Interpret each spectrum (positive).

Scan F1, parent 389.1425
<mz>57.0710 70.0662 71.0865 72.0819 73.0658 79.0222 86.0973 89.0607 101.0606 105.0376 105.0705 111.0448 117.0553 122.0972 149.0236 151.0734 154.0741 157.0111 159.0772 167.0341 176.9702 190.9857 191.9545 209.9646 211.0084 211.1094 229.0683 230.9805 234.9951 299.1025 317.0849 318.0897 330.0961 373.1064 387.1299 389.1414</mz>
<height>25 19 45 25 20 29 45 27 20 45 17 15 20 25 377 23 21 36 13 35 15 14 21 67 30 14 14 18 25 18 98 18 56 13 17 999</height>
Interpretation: Low-mass fragments fit 122.0972 C8H12N+, 117.0553 C5H9O3+, 101.0606 C5H9O2+, 89.0607 C4H9O2+, 86.0973 C5H12N+, 71.0865 C5H11+. Observed at 2.0 min.

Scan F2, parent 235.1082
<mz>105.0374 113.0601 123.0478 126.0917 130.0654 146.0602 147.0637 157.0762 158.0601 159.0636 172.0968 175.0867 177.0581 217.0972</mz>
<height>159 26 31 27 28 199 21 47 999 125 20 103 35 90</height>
<label>"" "" "" "" "" "C9H8NO+ (C3H7NO2 lost)" "" "C10H9N2+ (C2H6O3 lost)" "C10H8NO+ (C2H7NO2 lost)" "" "" "C10H11N2O+ (C2H4O2 lost)" "" "C12H13N2O2+ (H2O lost)"</label>
Interpretation: Tentatively Bacilsubteramide A, CC(=O)NCCC1(O)C(=O)Nc2ccccc21 (C12H14N2O3, [M+H]+). Observed at 2.0 min.
Ranked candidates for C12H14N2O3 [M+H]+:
Bacilsubteramide A, CC(=O)NCCC1(O)C(=O)Nc2ccccc21: 69%
other: 31%

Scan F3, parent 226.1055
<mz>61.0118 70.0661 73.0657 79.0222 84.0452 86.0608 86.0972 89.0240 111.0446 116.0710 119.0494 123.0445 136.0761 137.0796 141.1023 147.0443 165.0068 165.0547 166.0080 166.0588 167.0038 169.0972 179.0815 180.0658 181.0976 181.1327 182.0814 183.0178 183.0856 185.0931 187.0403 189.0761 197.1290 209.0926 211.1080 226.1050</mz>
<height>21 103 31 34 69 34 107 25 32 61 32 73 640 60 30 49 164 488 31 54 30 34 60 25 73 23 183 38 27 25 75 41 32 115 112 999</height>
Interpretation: Best ion formula, uncertain: C9H17NNaO4+. Another ion of the same compound would help confirm this. Observed at 2.0 min.

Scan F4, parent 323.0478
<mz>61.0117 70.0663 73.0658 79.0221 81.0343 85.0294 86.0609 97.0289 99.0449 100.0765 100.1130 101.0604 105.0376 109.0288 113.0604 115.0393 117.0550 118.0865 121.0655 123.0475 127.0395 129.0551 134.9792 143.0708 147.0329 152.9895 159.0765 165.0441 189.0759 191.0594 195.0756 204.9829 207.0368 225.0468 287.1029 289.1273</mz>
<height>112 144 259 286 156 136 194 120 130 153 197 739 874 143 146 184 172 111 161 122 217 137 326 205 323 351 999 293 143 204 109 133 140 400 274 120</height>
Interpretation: Low-mass fragments fit 143.0708 C7H11O3+, 129.0551 C6H9O3+, 127.0395 C6H7O3+, 121.0655 C8H9O+, 118.0865 C5H12NO2+, 117.0550 C5H9O3+, 115.0393 C5H7O3+, 113.0604 C6H9O2+, 109.0288 C6H5O2+, 101.0604 C5H9O2+, 100.1130 C6H14N+, 100.0765 C5H10NO+, 99.0449 C5H7O2+, 97.0289 C5H5O2+, 86.0609 C4H8NO+, 85.0294 C4H5O2+, 81.0343 C5H5O+, 73.0658 C4H9O+. Formula candidates: C9H15N4O5S2+ 0.11. Observed at 2.0 min.

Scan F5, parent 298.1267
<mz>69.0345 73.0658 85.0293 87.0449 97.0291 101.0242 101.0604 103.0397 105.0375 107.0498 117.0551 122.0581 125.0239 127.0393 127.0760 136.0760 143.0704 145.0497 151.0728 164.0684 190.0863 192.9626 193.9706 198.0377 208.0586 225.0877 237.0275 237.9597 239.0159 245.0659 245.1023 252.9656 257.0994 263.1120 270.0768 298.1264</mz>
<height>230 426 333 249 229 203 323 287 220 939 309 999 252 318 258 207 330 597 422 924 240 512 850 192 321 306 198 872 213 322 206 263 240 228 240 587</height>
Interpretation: Low-mass fragments fit 136.0760 C8H10NO+, 127.0760 C7H11O2+, 127.0393 C6H7O3+, 117.0551 C5H9O3+, 107.0498 C7H7O+, 103.0397 C4H7O3+, 101.0604 C5H9O2+, 101.0242 C4H5O3+, 97.0291 C5H5O2+, 87.0449 C4H7O2+, 85.0293 C4H5O2+, 73.0658 C4H9O+. Possible markers: 136.0760 (tyrosine immonium). Observed at 2.0 min.

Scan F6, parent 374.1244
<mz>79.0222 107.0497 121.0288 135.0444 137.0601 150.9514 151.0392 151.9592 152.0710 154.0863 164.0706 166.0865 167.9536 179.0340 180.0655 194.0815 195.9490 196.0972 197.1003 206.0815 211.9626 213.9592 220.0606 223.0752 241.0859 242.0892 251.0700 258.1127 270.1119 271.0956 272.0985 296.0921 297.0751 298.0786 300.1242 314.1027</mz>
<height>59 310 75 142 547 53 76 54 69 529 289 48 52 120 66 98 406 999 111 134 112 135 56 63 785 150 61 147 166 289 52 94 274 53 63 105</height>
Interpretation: Low-mass fragments fit 152.0710 C8H10NO2+, 107.0497 C7H7O+. Formula candidates: C19H20NO7+ 0.14. Observed at 2.0 min.

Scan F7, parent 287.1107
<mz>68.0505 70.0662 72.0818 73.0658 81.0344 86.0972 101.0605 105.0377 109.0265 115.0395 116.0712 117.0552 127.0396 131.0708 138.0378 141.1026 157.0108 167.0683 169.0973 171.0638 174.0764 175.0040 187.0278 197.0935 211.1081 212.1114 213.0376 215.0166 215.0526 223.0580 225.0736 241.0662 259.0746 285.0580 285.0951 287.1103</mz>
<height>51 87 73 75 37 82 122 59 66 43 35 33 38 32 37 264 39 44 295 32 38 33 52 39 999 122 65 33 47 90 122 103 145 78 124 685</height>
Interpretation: Low-mass fragments fit 141.1026 C7H13N2O+, 101.0605 C5H9O2+, 86.0972 C5H12N+. Observed at 2.1 min.

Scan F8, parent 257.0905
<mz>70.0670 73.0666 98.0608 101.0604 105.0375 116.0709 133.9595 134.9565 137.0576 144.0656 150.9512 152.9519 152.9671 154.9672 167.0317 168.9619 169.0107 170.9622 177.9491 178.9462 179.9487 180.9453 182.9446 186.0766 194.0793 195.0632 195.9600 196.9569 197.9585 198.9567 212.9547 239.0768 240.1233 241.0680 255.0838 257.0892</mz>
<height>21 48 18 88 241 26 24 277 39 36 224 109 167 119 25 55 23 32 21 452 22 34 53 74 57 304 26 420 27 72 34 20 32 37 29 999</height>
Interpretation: Ion formula C12H14N2NaO3+; adduct and structure open. Another ion of the same compound would help confirm this. Some main peaks are unassigned, so the spectrum may be mixed. Observed at 2.0 min.

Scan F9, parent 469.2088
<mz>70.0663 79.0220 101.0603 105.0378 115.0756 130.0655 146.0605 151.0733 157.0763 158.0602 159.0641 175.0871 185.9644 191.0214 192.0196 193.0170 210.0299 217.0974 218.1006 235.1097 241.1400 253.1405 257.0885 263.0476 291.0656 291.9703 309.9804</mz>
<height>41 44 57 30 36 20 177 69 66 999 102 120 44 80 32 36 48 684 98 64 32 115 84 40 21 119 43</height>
<label>"C4H8N+" "" "C5H9O2+" "" "" "" "C9H8NO+" "" "C10H9N2+" "C10H8NO+" "" "C10H11N2O+" "" "" "" "" "" "C12H13N2O2+" "" "" "" "C9H21N2O6+" "C9H13N4O5+" "" "" "" ""</label>
Interpretation: Best ion formula, uncertain: C24H29N4O6+. Another ion of the same compound would help confirm this. Observed at 2.1 min.

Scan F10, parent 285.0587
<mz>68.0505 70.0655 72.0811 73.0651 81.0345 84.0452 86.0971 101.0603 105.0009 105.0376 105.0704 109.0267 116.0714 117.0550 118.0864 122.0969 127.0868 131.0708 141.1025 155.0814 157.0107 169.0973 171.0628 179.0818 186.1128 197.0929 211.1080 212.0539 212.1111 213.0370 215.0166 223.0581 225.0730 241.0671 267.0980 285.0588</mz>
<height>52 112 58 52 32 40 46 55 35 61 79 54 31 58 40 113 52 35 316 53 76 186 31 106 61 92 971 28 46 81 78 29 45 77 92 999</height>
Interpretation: Low-mass fragments fit 117.0550 C5H9O3+, 105.0704 C8H9+, 101.0603 C5H9O2+, 73.0651 C4H9O+, 72.0811 C4H10N+, 70.0655 C4H8N+. Observed at 2.0 min.

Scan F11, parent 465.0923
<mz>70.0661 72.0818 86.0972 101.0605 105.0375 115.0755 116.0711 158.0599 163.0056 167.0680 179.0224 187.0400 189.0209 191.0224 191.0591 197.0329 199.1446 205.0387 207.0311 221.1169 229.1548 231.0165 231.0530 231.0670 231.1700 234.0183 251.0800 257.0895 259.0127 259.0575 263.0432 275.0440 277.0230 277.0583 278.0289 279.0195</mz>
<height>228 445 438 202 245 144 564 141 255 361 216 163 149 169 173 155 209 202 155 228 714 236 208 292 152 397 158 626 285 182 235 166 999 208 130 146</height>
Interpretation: Low-mass fragments fit 116.0711 C5H10NO2+, 101.0605 C5H9O2+, 86.0972 C5H12N+, 70.0661 C4H8N+. Possible markers: 86.0972 (leucine or isoleucine immonium), 70.0661 (proline immonium). Observed at 2.0 min.

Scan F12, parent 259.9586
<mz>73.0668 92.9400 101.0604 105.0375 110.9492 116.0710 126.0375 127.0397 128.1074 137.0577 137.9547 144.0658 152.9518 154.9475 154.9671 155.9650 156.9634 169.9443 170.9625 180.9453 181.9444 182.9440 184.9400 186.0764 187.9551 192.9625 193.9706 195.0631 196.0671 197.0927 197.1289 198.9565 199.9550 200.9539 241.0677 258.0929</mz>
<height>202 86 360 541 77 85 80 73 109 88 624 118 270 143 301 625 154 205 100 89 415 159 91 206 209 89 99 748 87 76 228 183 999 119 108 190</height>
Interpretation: Unknown. Observed at 2.0 min.

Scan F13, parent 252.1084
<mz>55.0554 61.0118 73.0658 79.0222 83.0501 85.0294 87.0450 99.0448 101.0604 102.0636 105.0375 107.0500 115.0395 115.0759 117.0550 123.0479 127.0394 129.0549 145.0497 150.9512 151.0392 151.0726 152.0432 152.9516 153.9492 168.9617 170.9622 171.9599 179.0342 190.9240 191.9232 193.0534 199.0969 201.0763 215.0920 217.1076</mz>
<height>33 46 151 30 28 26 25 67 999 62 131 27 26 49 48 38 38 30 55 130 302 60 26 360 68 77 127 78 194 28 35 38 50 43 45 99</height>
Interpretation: Low-mass fragments fit 101.0604 C5H9O2+, 99.0448 C5H7O2+. Observed at 2.1 min.

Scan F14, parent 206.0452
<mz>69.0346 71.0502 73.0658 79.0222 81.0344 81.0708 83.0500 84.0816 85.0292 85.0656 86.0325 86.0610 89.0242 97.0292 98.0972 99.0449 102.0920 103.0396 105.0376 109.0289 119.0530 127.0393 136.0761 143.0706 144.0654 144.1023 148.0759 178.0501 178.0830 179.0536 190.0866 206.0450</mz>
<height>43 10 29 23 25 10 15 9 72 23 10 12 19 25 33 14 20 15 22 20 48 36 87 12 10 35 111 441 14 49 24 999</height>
<label>"C4H5O+" "" "" "" "C5H5O+" "" "" "" "C4H5O2+" "" "" "" "" "C5H5O2+" "" "" "" "" "" "C6H5O2+ (C4H3NO2 lost)" "" "" "" "" "" "" "" "C9H8NO3+ (CO lost)" "" "" "" "C10H8NO4+ (precursor)"</label>
Interpretation: Best ion formula, uncertain: C10H8NO4+. The call may need more than this one scan. Observed at 2.0 min.
Ranked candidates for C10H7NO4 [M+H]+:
xanthurenic acid, O=C(O)c1cc(O)c2cccc(O)c2n1: 19%
other: 81%

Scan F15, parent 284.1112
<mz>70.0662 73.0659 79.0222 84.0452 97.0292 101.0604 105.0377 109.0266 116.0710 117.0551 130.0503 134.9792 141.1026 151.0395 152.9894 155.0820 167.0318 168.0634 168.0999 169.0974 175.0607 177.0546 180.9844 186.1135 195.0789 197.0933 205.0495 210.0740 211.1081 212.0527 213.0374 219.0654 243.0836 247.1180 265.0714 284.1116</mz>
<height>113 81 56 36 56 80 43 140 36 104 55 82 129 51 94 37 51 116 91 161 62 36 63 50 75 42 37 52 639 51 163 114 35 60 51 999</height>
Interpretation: Best ion formula, uncertain: C11H19NNaO6+. Another ion of the same compound would help confirm this. Observed at 2.1 min.

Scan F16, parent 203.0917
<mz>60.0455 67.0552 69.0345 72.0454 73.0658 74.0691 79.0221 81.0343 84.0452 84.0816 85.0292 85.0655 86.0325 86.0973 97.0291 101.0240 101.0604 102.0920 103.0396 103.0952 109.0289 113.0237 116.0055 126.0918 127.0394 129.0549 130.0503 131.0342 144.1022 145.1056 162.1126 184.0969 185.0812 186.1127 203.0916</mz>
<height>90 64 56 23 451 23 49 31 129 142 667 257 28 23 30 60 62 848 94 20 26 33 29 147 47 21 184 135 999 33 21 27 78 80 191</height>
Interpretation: Low-mass fragments fit 130.0503 C5H8NO3+, 126.0918 C7H12NO+, 103.0396 C4H7O3+, 101.0604 C5H9O2+, 101.0240 C4H5O3+, 85.0655 C5H9O+, 85.0292 C4H5O2+, 84.0816 C5H10N+, 84.0452 C4H6NO+, 73.0658 C4H9O+, 69.0345 C4H5O+, 67.0552 C5H7+. Observed at 2.0 min.

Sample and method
Sample origin: Fusarium fujikuroi
MS platform: Q Exactive
Study design: Fusarium fujikuroi was grown in high- or low-nitrogen ICI medium, with or without conditioned medium from Ralstonia solanacearum GMI1000 or its ralsolamycin-deficient ΔrmyA mutant. The study asks how the bacterial lipopeptide ralsolamycin changes fungal secondary metabolite production.
Sample: medium: low-nitrogen ICI medium (6 mM NH4NO3); treatment: conditioned medium of R. solanacearum GMI1000 (ralsolamycin producer); material: culture extract
Data set: Fusarium
